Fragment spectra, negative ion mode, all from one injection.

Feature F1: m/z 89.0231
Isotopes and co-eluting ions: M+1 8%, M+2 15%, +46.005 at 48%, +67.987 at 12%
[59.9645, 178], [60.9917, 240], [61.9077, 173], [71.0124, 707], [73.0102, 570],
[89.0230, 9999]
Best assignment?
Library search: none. Formula: undetermined. Precursor loses H2O to 71.0124, C2H4 to 60.9917. RT 9.1 min. Energy setting: 35.

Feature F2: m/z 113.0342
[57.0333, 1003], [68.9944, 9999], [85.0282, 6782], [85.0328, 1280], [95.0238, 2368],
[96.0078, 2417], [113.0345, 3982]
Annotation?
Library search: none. Formula: undetermined. The spectrum may be mixed. RT 7.8 min. Energy setting: 35.

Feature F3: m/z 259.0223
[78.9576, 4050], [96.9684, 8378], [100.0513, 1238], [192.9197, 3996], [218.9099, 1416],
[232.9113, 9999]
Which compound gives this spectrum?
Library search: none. Formula: undetermined. Precursor loses C6H10O5 to 96.9684, C6H12O6 to 78.9576. Small ions: 100.0513 C3H6N3O-. The spectrum may be mixed. RT 10.9 min. Energy setting: 35.

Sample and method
Organism or sample type: Mus musculus
Acquired on: Thermo Q Exactive Orbitrap
Study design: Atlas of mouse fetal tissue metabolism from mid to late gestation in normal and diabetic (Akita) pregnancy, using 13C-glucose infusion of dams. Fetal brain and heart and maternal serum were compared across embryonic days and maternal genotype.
Treatment: 13C-glucose infusion of dam for 3 hours
Genotype: Akita diabetic dam
Health: diabetic pregnancy (hyperglycemic)
Time: embryonic day 12
Material: fetal heart
Project: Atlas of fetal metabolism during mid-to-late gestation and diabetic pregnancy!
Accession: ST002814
